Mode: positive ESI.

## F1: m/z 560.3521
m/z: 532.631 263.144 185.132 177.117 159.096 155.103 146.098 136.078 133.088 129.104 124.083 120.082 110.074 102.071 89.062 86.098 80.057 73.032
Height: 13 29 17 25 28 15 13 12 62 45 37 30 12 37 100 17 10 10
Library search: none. No formula scored well. tR 4.1 min.

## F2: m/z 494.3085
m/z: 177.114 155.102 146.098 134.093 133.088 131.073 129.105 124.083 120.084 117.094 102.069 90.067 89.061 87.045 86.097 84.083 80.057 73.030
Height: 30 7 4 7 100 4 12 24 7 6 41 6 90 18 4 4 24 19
Best ion formula, uncertain: C23H40N7O5+. This spectrum alone may not be enough to confirm it. tR 4.0 min.

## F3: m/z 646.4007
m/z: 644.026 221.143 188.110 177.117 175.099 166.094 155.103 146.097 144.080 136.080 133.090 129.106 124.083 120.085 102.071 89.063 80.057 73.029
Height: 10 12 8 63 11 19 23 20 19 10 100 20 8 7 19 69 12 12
Best ion formula, uncertain: C29H60NO14+. This spectrum alone may not be enough to confirm it. Some main peaks are unassigned, so the spectrum may be mixed. tR 4.2 min.

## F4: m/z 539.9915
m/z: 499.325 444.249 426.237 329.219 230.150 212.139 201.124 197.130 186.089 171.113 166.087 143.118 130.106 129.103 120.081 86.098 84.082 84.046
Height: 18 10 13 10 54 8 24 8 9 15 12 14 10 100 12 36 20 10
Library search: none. No formula scored well. Low-mass fragments fit 171.113 C8H15N2O2+, 166.087 C9H12NO2+, 143.118 C7H15N2O+, 129.103 C6H13N2O+, 120.081 C8H10N+. tR 4.5 min.

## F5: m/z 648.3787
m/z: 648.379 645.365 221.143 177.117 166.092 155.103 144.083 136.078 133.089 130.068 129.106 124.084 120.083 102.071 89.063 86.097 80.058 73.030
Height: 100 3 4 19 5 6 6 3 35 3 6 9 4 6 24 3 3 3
Best ion formula, uncertain: C28H58NO15+. This spectrum alone may not be enough to confirm it. tR 4.2 min.

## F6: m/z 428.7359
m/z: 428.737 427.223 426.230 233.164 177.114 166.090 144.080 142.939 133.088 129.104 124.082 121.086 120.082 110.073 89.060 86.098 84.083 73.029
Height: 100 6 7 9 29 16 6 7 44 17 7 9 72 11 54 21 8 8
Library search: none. No formula scored well. Low-mass fragments fit 144.080 C10H10N+, 89.060 C4H9O2+. Commonly read as 89.060 (polyethylene glycol unit), though other structures fit. tR 3.8 min.

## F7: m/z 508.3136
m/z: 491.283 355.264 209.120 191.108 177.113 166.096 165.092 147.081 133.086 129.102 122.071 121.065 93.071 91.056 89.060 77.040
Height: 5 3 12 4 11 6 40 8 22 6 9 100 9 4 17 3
[M+NH4]+ of C24H42O10, probably OCCOCCOCCOCCOCCOCCOCCOCCOCCOc1ccccc1. Class: Phenol ethers. (p = 0.75). tR 4.4 min.
Chance of each structure for C24H42O10 [M+NH4]+: OCCOCCOCCOCCOCCOCCOCCOCCOCCOc1ccccc1 (0.75); none of these (0.25)
Peak assignments: m/z 209.120 C15H15N+•; m/z 177.113 C8H17O4+ (piece *CCOCCOCCOCCO); m/z 165.092 C10H13O2+ (piece *CCOCCOc1ccccc1); m/z 147.081 C10H11O+; m/z 133.086 C6H13O3+ (piece *CCOCCOCCO); m/z 121.065 C8H9O+ (piece *CCOc1ccccc1); m/z 89.060 C4H9O2+ (piece *CCOCCO)

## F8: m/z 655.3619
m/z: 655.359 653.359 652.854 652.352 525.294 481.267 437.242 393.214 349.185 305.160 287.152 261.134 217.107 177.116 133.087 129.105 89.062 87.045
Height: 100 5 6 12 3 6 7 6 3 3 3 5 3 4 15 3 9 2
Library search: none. No formula scored well. Low-mass fragments fit 87.045 C4H7O2+. tR 3.9 min.

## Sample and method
Organism or sample type: Homo sapiens
Acquired on: maXis
Study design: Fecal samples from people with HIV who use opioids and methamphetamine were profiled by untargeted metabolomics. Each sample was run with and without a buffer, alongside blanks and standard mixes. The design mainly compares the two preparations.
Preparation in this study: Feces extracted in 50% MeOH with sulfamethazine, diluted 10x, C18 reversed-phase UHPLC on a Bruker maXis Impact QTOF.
Sample: treatment: with buffer; extract: 50% methanol; clinical group: HIV infection with opioid and methamphetamine addiction; material: feces; method: C18 RP-UHPLC, Bruker maXis Impact
Study: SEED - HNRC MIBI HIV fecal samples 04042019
Keywords: CMI, SEED, HIV, fecal, Human
